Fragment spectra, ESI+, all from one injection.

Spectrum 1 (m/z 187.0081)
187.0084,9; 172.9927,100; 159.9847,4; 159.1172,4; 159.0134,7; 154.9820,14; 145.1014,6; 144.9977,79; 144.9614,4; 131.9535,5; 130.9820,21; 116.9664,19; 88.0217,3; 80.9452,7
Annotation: Mass differences fit CH4O to 154.9820, C2H2O to 144.9977. Formula: undetermined. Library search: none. Observed at 1680 s.

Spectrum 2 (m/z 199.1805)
199.1806,43 [C11H23N2O+ (precursor)]; 184.9927,5; 181.1014,7; 171.1170,11; 171.0807,4; 157.1014,9; 144.9976,4; 143.0857,13; 129.0700,10; 100.0759,31 [C5H10NO+]; 95.0858,2; 83.0857,4 [C6H11+]; 74.0965,100 [C4H12N+]; 69.0700,4 [C5H9+]
Annotation: [M+H]+ of C11H22N2O; a weak lead is 3-cyclohexyl-1,1-diethylurea, CCN(CC)C(=O)NC1CCCCC1 or something close to it. Estimated probability 0.51. Observed at 1682 s.
Ranked candidates for C11H22N2O [M+H]+: 3-cyclohexyl-1,1-diethylurea, CCN(CC)C(=O)NC1CCCCC1 28%; something else 72%

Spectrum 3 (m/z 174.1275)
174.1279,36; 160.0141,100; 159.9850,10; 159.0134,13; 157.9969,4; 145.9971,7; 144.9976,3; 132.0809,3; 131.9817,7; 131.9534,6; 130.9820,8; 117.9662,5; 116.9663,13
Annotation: Best ion formula, uncertain: C12H16N+. This spectrum alone may not be enough to confirm it. Much of the strong signal is not assigned to this ion. Observed at 1683 s.

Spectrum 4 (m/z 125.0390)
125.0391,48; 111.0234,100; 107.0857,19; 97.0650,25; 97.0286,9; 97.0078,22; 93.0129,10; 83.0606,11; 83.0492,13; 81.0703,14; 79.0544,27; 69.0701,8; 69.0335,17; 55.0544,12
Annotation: Mass differences fit C2H4 to 97.0078. Formula: undetermined. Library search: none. Observed at 1684 s.

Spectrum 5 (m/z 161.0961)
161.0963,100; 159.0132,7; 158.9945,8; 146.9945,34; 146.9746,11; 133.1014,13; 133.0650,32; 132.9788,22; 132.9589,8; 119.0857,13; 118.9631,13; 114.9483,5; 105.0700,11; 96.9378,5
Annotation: Best ion formula, uncertain: C11H13O+. Observed at 1685 s.

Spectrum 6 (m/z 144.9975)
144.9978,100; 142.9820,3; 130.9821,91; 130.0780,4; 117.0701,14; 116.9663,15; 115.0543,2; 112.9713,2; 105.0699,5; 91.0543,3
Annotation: Likely inorganic or metal-containing ion. Estimated probability 0.80. Observed at 1686 s.

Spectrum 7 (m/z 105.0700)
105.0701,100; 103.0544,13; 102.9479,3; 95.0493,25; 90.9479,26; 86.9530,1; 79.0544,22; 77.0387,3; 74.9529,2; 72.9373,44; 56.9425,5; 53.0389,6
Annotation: Best ion formula, uncertain: C8H9+. Observed at 1686 s.

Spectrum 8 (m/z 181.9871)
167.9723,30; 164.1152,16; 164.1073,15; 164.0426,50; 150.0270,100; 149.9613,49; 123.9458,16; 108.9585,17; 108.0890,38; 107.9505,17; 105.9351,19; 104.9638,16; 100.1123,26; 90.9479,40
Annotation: Likely inorganic or metal-containing ion. Estimated probability 0.80. Observed at 1687 s.

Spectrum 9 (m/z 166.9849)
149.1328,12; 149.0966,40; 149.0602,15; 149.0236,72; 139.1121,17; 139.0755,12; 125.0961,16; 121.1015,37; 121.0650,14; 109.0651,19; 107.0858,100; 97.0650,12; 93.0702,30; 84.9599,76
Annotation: Formula: undetermined. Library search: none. Observed at 1688 s.

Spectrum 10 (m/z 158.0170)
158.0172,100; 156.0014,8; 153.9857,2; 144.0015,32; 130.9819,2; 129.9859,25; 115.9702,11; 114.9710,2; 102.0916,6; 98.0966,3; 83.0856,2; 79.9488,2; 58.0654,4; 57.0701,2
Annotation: Likely metal adduct ion. Estimated probability 0.65. Observed at 1688 s.

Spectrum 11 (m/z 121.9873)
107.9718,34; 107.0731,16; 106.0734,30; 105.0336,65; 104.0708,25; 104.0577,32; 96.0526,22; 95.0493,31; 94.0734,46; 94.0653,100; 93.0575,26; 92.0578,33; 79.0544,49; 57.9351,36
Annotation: Formula: undetermined. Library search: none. Observed at 1689 s.

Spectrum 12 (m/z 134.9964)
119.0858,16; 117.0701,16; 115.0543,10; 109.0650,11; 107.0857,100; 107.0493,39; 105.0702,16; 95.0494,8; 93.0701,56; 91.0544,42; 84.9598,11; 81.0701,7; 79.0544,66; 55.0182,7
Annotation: Fragments with one fitting formula: 55.0182 C3H3O+. Formula: undetermined. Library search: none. Observed at 1689 s.

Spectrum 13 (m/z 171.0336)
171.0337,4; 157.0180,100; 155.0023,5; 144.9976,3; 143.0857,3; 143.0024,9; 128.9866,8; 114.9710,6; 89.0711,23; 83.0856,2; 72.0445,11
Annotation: Probably not a sample metabolite as such: calcium adduct ion, CaC7H10NNa+. Estimated probability 0.72. Observed at 1690 s.

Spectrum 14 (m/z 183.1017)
183.1022,100 [C10H15O3+ (precursor)]; 171.0133,32; 165.0913,40 [C10H13O2+]; 150.9512,26; 144.9978,31; 137.0965,38 [C9H13O+]; 130.9820,16; 123.0806,38 [C8H11O+]; 109.1014,20 [C8H13+]; 105.0338,22 [C7H5O+]; 104.9636,17; 99.0442,23 [C5H7O2+]; 95.0857,25 [C7H11+]; 61.0109,20
Annotation: C10H15O3+; most likely C10H14O3 as [M+H]+. No structure assigned. Estimated probability 0.71. Observed at 1691 s.
Ranked candidates for C10H14O3 [M+H]+: 2,6-dimethyl-4,10-dioxatricyclo[5.2.1.02,6]decan-3-one, CC12COC(=O)C1(C)C1CCC2O1 29%; 5-oxo-1,2-campholide, CC12CC(=O)C(CC(=O)O1)C2(C)C 5%; 7a-ethyl-4,5,6,7-tetrahydro-3aH-2-benzofuran-1,3-dione, CCC12CCCCC1C(=O)OC2=O 3%; something else 63%

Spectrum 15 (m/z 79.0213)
79.0213,100 [C2H7OS+ (precursor)]; 63.9979,65; 62.9901,2; 62.0187,6; 61.0109,23 [C2H5S+]
Annotation: Dimethyl sulfoxide, C[S+](C)[O-]; C2H6OS, [M+H]+. No standard was run. Estimated probability 0.90. Observed at 1691 s.
Ranked candidates for C2H6OS [M+H]+: Dimethyl sulfoxide, C[S+](C)[O-] 90%; something else 10%

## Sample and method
MS platform: Q Exactive HF
Preparation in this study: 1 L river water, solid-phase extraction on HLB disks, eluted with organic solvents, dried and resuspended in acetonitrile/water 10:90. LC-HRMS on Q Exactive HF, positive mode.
Material: river surface water
Method: LC-HRMS Q Exactive HF, positive mode
Extract: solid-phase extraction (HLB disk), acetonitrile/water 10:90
Setting: river, Luxembourg monitoring
Data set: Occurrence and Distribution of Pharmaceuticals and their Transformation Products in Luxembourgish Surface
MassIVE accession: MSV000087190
